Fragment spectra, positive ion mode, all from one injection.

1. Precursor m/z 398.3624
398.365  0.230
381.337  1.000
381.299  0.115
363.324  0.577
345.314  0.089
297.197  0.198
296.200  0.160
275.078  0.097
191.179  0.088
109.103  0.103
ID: Neutral losses: NH3 to 381.337. Tentative formulas, best first: C24H48NO3+, score 0.88. If right, neutral C24H47NO3, [M+H]+. Assuming C24H48NO3+: main product ions: 381.337 C24H45O3+, 363.324 C24H43O2+, 345.314 C24H41O+, 191.179 C14H23+. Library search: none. It comes off at 2.1 min.

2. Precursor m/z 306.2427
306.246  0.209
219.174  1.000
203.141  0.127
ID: Tentative formulas, best first: C19H32NO2+, score 0.39. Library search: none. It comes off at 1.2 min.

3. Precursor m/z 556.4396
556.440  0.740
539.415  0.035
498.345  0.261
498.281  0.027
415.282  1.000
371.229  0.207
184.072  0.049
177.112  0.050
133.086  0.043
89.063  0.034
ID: Ion formula probably C28H62NO9+. It comes off at 1.5 min.

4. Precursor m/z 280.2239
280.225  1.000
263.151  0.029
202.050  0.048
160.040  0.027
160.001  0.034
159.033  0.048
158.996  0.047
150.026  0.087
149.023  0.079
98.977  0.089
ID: Ion formula probably C15H31NNaO2+. Another ion of the same compound would help confirm this. It comes off at 1.3 min.

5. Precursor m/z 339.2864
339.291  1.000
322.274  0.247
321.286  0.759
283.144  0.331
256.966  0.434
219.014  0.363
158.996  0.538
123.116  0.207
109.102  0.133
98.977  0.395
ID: Small ions: 123.116 C9H15+, 109.102 C8H13+. No formula scored well. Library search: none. It comes off at 1.4 min.

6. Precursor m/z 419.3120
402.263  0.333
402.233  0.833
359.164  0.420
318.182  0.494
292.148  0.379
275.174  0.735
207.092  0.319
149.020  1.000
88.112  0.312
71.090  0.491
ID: Ion formula probably C26H43O4+. This scan alone may not settle the call. It comes off at 1.5 min.

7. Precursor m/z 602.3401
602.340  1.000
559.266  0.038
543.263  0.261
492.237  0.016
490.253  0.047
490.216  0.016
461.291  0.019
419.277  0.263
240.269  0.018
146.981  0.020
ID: Probably PC 20:1;O, C28H54NO9P, as [M+Na]+. Confidence 0.73. It comes off at 1.9 min.
Peak formulas, by exact mass: 146.981: C2H5NaO4P+ | 240.269: C16H34N+ | 461.291: C27H41O6+ | 490.216: C20H38NNaO9P+ | 490.253: C21H42NNaO8P+ | 602.340: C28H54NNaO9P+ precursor

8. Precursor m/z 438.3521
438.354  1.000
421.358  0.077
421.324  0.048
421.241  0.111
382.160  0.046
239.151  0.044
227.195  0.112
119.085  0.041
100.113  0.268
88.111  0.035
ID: Small ions: 119.085 C9H11+, 100.113 C6H14N+. No formula scored well. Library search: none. It comes off at 1.2 min.

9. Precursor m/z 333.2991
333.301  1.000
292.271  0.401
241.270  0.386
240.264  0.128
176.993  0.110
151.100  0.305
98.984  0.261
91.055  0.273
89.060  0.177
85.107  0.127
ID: Ion formula C19H41O4+; adduct and structure open. Another ion of the same compound would help confirm this. It comes off at 1.9 min.

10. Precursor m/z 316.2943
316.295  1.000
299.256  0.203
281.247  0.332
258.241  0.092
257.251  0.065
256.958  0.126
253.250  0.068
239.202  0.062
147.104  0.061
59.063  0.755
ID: No formula scored well. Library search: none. It comes off at 1.3 min.

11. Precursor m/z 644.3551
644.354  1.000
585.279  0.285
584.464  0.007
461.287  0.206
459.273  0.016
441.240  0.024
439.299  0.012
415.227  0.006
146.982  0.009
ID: A weak lead: PC 22:2;O2, C30H56NO10P, [M+Na]+. Confidence 0.92. It comes off at 1.8 min.
Peak formulas, by exact mass: 439.299: C25H44O4P+ | 585.279: C27H47NaO10P+ (C3H9N lost) | 644.354: C30H56NNaO10P+ precursor

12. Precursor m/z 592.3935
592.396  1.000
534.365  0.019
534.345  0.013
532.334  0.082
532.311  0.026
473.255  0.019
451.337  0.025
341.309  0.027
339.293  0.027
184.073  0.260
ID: A weak lead: PC 22:1, C30H58NO8P, [M+H]+. Another ion of the same compound would help confirm this. Confidence 0.60. It comes off at 2.1 min.
Peak formulas, by exact mass: 184.073: C5H15NO4P+ | 592.396: C30H59NO8P+ precursor

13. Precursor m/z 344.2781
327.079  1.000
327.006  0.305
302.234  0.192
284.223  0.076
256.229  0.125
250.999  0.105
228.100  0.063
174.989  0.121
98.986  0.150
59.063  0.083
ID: Ion formula C19H38NO4+; adduct and structure open. Some main peaks are unassigned, so the spectrum may be mixed. It comes off at 1.9 min.

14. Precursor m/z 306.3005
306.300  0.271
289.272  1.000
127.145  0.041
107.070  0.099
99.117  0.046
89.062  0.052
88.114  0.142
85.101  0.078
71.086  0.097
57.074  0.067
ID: Small ions: 107.070 C4H11O3+, 85.101 C6H13+, 71.086 C5H11+. No formula scored well. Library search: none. It comes off at 1.9 min.

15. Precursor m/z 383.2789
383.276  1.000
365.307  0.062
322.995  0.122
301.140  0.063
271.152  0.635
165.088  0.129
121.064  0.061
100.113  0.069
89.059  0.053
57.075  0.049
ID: Small ions: 100.113 C6H14N+, 89.059 C4H9O2+. No formula scored well. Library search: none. It comes off at 1.2 min.

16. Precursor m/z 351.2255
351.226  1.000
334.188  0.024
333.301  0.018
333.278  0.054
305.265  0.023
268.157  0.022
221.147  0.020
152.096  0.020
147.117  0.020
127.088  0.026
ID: Small ions: 147.117 C11H15+, 127.088 C6H11N2O+. No formula scored well. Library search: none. It comes off at 1.6 min.

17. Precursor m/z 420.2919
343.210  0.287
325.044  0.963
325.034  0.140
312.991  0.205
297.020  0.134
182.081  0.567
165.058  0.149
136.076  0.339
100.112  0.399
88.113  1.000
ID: Small ions: 100.112 C6H14N+, 88.113 C5H14N+. No formula scored well. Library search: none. It comes off at 1.1 min.

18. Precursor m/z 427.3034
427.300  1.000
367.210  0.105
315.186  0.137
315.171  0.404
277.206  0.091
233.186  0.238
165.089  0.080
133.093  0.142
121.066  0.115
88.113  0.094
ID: Small ions: 88.113 C5H14N+. No formula scored well. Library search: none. It comes off at 1.1 min.

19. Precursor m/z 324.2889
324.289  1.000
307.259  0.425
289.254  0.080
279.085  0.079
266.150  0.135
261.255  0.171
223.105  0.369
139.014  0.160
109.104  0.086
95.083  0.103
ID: Ion formula probably C20H38NO2+. It comes off at 1.4 min.

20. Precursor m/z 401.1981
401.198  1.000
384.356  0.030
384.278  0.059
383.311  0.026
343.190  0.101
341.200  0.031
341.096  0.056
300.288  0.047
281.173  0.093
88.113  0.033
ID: No formula scored well. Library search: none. It comes off at 1.8 min.

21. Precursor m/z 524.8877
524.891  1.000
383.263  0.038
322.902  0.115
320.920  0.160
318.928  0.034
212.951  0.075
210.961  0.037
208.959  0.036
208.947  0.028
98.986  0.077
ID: Reads as inorganic or metal-containing ion. Confidence 0.65. It comes off at 1.0 min.

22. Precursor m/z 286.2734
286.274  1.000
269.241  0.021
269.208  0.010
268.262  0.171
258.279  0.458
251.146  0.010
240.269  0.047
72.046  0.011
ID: Ion formula probably C17H36NO2+. This spectrum alone may not be enough to confirm it. Confidence 0.79. It comes off at 1.9 min.
Candidates for C17H35NO2 [M+H]+, with the chance of each: Pentadecanoyl Ethanolamide, CCCCCCCCCCCCCCC(=O)NCCO 0.13 | N-(2-hydroxypropyl)tetradecanamide, CCCCCCCCCCCCCC(=O)NCC(C)O 0.03 | other 0.84
Peak formulas, by exact mass: 240.269: C16H34N+ (CH2O2 lost) | 258.279: C16H36NO+ (CO lost) | 286.274: C17H36NO2+ precursor

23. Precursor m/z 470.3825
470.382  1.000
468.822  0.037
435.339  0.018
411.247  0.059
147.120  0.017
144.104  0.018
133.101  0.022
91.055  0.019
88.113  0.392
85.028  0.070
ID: Ion formula probably C27H52NO5+. This scan alone may not settle the call. Confidence 0.65. It comes off at 1.2 min.
Peak formulas, by exact mass: 85.028: C4H5O2+ | 133.101: C10H13+ | 470.382: C27H52NO5+ precursor

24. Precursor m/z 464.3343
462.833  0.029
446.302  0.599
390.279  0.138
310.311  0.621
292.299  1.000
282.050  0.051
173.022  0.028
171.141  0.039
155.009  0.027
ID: Tentative formulas, best first: C27H46NO5+, score 0.35. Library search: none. It comes off at 2.1 min.

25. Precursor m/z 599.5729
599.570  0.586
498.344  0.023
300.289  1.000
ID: Ion formula probably C36H75N2O4+. Confidence 0.76. It comes off at 1.7 min.
Peak formulas, by exact mass: 300.289: C18H38NO2+ | 599.570: C36H75N2O4+ precursor

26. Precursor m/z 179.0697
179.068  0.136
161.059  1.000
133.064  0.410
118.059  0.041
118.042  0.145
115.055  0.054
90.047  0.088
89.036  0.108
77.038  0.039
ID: [M+H]+ of C10H10O3; a weak lead is 4-Methoxycinnamic acid, COc1ccc(C=CC(=O)O)cc1 or something close to it. Class: Cinnamic acids and derivatives. Confidence 0.63. It comes off at 2.2 min.
Candidates for C10H10O3 [M+H]+, with the chance of each: 4-Methoxycinnamic acid, COc1ccc(C=CC(=O)O)cc1 0.44 | other 0.56
Peak formulas, by exact mass: 115.055: C9H7+ (CH2O2 + H2O lost) | 118.042: C8H6O+• | 161.059: C10H9O2+ (H2O lost)

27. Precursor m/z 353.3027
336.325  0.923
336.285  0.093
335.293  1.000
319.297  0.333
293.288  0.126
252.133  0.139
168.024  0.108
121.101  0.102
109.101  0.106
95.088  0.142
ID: Neutral losses: H2O to 335.293. Small ions: 121.101 C9H13+, 109.101 C8H13+. No formula scored well. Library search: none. It comes off at 1.9 min.

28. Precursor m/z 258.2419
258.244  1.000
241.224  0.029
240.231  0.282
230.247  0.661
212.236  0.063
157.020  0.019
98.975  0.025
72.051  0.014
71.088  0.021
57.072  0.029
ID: Ion formula probably C15H32NO2+. This scan alone may not settle the call. Confidence 0.77. It comes off at 1.3 min.
Peak formulas, by exact mass: 212.236: C14H30N+ (CH2O2 lost) | 230.247: C14H32NO+ (CO lost) | 258.244: C15H32NO2+ precursor

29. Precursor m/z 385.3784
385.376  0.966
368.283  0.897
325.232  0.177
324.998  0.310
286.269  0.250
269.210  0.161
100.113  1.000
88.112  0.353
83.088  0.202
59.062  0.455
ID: Small ions: 100.113 C6H14N+, 88.112 C5H14N+. No formula scored well. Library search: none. It comes off at 2.0 min.

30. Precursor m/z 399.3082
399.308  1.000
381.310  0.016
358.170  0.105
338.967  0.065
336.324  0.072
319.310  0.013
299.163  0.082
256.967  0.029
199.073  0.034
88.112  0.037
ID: Ion formula probably C21H44NaO5+. Another ion of the same compound would help confirm this. It comes off at 1.8 min.

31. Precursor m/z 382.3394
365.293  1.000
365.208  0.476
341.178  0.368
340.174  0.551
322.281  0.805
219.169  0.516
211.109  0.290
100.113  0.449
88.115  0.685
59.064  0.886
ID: No formula scored well. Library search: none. It comes off at 1.5 min.

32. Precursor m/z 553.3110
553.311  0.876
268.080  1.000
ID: Ion formula probably C28H50KO8+. Another ion of the same compound would help confirm this. It comes off at 1.1 min.

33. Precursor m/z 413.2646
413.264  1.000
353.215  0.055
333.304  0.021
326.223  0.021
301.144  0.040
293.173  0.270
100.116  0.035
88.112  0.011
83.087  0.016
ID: Ion formula probably C24H38NaO4+. Confidence 0.62. It comes off at 1.5 min.
Peak formulas, by exact mass: 293.173: C15H26NaO4+ | 413.264: C24H38NaO4+ precursor

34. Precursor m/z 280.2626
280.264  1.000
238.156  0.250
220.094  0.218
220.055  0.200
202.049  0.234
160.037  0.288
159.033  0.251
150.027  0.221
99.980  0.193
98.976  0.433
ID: Ion formula probably C18H34NO+. It comes off at 1.4 min.

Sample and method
This injection: run type: pooled QC
Title: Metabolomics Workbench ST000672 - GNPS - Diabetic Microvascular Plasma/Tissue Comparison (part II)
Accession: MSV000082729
